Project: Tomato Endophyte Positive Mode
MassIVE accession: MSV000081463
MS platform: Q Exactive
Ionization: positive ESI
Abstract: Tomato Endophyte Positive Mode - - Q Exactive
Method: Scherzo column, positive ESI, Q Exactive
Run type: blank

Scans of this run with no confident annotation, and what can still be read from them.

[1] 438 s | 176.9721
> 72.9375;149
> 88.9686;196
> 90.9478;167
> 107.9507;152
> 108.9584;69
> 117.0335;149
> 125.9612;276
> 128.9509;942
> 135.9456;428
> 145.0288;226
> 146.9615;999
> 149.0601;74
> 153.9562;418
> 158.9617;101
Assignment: Likely iron adduct ion: FeC4H6N2ONa+. Estimated probability 0.93.

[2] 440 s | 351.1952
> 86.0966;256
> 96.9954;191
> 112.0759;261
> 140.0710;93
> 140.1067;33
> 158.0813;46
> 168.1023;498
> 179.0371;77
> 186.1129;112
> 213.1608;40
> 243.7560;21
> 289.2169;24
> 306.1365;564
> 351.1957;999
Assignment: Losses from the precursor: C2H7N to 306.1365. Fragments with one fitting formula: 158.0813 C7H12NO3+, 140.1067 C8H14NO+, 140.0710 C7H10NO2+, 112.0759 C6H10NO+, 86.0966 C5H12N+. Often a marker: 86.0966 (leucine or isoleucine immonium); isomers are possible. Formula candidates: C15H31N2O5S+ 0.22.

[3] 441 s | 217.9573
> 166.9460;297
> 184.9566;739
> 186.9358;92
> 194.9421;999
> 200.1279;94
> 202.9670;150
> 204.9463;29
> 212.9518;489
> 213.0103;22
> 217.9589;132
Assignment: Likely inorganic or metal-containing ion. Estimated probability 0.80.

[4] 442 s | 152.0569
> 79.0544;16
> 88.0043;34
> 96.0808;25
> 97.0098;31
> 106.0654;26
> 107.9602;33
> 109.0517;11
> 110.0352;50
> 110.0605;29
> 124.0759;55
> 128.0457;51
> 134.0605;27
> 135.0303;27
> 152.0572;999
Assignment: Composition C5H6N5O+; not identified further.

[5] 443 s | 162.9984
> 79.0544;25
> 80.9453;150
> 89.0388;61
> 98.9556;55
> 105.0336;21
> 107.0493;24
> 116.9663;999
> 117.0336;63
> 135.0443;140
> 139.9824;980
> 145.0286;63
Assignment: Likely inorganic or metal-containing ion. Estimated probability 0.80.

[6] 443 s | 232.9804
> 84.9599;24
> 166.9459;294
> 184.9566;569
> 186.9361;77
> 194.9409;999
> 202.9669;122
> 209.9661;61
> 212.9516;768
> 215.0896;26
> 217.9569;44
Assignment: Likely inorganic or metal-containing ion. Estimated probability 0.80.

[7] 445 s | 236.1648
> 86.0966;615 = C5H12N+ loss of C9H10O2
> 100.1122;299 = C6H14N+ loss of C8H8O2
> 105.0701;370 = C8H9+ loss of C6H13NO2
> 115.9645;59
> 131.0857;165 = C10H11+ loss of C4H11NO2
> 133.0651;251 = C9H9O+ loss of C5H13NO
> 135.0443;294 = C8H7O2+ loss of C6H15N
> 149.0600;75 = C9H9O2+ loss of C5H13N
> 177.0549;646
> 194.9418;77
> 201.9230;71
> 203.9385;73
> 213.9226;184
> 236.1652;999 = precursor
Assignment: Best ion formula, uncertain: C14H22NO2+. Estimated probability 0.51.
Candidates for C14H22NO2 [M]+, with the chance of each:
- 10% (4-carboxyphenyl)methyl-triethylazanium, CC[N+](CC)(CC)Cc1ccc(C(=O)O)cc1
- 7% [carboxy(phenyl)methyl]-triethylazanium, CC[N+](CC)(CC)C(C(=O)O)c1ccccc1
- 83% none of these

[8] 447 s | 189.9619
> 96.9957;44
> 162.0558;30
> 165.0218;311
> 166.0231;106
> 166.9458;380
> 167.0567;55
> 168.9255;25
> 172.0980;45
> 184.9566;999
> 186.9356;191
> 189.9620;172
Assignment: Likely inorganic or metal-containing ion. Estimated probability 0.80.

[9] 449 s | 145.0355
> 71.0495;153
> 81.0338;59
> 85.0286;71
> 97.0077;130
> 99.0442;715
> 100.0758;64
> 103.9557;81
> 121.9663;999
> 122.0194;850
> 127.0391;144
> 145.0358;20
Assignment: Fragments with one fitting formula: 99.0442 C5H7O2+, 85.0286 C4H5O2+, 71.0495 C4H7O+.

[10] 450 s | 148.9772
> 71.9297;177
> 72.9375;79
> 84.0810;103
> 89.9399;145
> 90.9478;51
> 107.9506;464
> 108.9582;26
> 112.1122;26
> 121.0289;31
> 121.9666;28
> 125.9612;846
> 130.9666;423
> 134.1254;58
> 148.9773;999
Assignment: Likely iron adduct ion: FeC2H7NO3+. Estimated probability 0.97.

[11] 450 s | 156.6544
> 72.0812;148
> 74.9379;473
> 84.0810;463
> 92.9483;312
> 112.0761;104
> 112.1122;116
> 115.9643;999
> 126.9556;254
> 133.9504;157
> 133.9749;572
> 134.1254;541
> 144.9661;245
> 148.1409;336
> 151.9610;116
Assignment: No confident match or formula.

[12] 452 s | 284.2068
> 70.0655;28
> 89.0599;569 = C4H9O2+ loss of C8H21NO4
> 133.0861;452 = C6H13O3+ loss of C6H17NO3
> 140.1602;28
> 177.1127;40
> 217.1548;33
> 220.1040;39
> 239.1494;999 = C10H23O6+ loss of C2H7N
> 278.9877;31
Assignment: Tentatively 3,6,9,12,15-Pentaoxaheptadecan-1-ol, CCOCCOCCOCCOCCOCCO (C12H26O6, [M+NH4]+). Class: Organooxygen compounds. Estimated probability 0.54.
Candidates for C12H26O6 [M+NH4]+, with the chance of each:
- 54% 3,6,9,12,15-Pentaoxaheptadecan-1-ol, CCOCCOCCOCCOCCOCCO
- 46% none of these

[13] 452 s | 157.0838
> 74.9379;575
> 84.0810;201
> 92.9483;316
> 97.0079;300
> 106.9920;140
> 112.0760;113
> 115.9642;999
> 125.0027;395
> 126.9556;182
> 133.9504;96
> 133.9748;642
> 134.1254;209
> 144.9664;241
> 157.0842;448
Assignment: Fragments with one fitting formula: 112.0760 C6H10NO+, 84.0810 C5H10N+. Often a marker: 84.0810 (lysine or pipecolate immonium); isomers are possible.

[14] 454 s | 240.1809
> 89.0599;999 = C4H9O2+ loss of C6H17NO3
> 90.0632;275
> 133.0860;309
> 135.0441;138
> 195.1230;952 = C8H19O5+ loss of C2H7N
Assignment: [M+NH4]+ of C10H22O5, probably 3,6,9,12-Tetraoxatetradecan-1-ol, CCOCCOCCOCCOCCO. A better scan would help confirm this. Estimated probability 0.72.
Candidates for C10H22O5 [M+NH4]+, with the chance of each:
- 72% 3,6,9,12-Tetraoxatetradecan-1-ol, CCOCCOCCOCCOCCO
- 28% none of these

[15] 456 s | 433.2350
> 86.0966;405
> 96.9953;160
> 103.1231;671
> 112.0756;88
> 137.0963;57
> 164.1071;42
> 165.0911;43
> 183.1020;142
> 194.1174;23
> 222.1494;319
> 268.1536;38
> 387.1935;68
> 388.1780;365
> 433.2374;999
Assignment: Losses from the precursor: C2H7N to 388.1780, C2H6O to 387.1935. Fragments with one fitting formula: 164.1071 C10H14NO+, 137.0963 C9H13O+, 112.0756 C6H10NO+, 103.1231 C5H15N2+, 86.0966 C5H12N+. Often a marker: 86.0966 (leucine or isoleucine immonium); isomers are possible.

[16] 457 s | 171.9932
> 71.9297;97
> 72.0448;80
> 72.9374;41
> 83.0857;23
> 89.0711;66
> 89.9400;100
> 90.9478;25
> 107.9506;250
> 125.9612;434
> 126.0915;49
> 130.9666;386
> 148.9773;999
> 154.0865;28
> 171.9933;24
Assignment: Likely iron adduct ion: FeC4H8N2O2+. Estimated probability 0.90.

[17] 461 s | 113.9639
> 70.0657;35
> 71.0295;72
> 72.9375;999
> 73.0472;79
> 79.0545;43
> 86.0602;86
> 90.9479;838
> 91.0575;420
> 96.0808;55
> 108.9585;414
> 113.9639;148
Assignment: Likely iron adduct ion: FeC2H4NO+. Estimated probability 0.97.

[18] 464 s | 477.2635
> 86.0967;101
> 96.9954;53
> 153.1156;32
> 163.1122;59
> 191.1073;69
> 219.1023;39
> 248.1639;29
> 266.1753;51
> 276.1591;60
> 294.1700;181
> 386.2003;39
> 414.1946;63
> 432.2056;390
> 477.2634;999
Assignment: Losses from the precursor: C2H7N to 432.2056. Fragments with one fitting formula: 163.1122 C11H15O+, 86.0967 C5H12N+. Often a marker: 86.0967 (leucine or isoleucine immonium); isomers are possible.

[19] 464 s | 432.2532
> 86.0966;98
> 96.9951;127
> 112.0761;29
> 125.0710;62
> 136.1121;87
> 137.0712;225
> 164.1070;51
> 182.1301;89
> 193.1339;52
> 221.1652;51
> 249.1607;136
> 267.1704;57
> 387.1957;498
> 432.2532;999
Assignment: Best ion formula, uncertain: C19H35N4O7+. The selected precursor is its M+1 isotope peak. Estimated probability 0.55.

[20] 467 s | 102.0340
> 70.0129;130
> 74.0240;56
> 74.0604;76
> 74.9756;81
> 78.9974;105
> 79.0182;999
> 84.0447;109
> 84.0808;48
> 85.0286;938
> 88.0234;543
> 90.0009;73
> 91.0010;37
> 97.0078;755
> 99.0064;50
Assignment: Unassigned.

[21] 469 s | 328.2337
> 70.0655;308
> 72.0812;67
> 84.0810;71
> 89.0599;859 = C4H9O2+
> 123.1169;31
> 133.0860;584 = C6H13O3+ loss of C8H21NO4
> 143.0949;30
> 169.1330;28
> 177.1126;248 = C8H17O4+ loss of C6H17NO3
> 195.1228;26
> 202.1076;35
> 229.1562;192
> 283.1750;999 = C12H27O7+ loss of C2H7N
> 328.2305;26 = precursor
Assignment: Best ion formula, uncertain: C14H34NO7+. Class: Organooxygen compounds. Estimated probability 0.90.

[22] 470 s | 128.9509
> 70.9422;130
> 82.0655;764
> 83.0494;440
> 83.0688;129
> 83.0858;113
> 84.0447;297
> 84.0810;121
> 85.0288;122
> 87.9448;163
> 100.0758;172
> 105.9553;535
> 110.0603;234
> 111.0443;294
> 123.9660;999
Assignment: No annotation.

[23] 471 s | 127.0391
> 71.0496;102 = C4H7O+ loss of C2O2
> 79.0545;28
> 81.0338;203 = C5H5O+ loss of CH2O2
> 81.0702;111
> 84.9599;48
> 85.0287;28 = C4H5O2+ loss of C2H2O
> 99.0443;116 = C5H7O2+ loss of CO
> 102.9705;23
> 109.0286;322 = C6H5O2+ loss of H2O
> 109.0650;74
> 110.0241;34
> 116.9721;36
> 120.9812;25
> 127.0393;999 = precursor
Assignment: Composition C6H7O3+; not identified further. A better scan would help confirm this. Estimated probability 0.98.

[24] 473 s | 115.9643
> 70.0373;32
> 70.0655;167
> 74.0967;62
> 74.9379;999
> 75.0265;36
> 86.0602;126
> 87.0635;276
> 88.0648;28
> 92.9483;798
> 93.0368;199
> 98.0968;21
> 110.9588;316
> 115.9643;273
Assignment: Likely inorganic or metal-containing ion. Estimated probability 0.80.

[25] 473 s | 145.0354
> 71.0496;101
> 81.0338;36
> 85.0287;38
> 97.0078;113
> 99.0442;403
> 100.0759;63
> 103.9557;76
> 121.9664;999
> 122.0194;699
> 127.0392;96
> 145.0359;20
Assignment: Fragments with one fitting formula: 99.0442 C5H7O2+, 71.0496 C4H7O+.

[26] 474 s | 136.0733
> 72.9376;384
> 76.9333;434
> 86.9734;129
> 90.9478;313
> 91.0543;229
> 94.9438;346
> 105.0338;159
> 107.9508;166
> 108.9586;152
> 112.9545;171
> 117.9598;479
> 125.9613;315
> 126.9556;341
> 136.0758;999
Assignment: No annotation.

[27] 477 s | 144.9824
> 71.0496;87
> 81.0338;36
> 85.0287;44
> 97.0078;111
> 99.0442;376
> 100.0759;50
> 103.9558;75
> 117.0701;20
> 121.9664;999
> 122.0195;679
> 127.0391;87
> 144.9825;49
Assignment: No confident match or formula.

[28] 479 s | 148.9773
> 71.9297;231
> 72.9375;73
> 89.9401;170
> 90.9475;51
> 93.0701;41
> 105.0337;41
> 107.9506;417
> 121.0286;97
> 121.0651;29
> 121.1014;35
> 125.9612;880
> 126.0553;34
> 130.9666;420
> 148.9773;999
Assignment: Likely iron adduct ion: FeC2H7NO3+. Estimated probability 0.97.

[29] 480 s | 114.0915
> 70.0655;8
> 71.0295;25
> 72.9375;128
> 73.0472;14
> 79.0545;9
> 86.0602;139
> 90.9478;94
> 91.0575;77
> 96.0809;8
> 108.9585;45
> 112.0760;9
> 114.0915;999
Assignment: Composition C6H12NO+; not identified further. This ion alone may not settle the call.
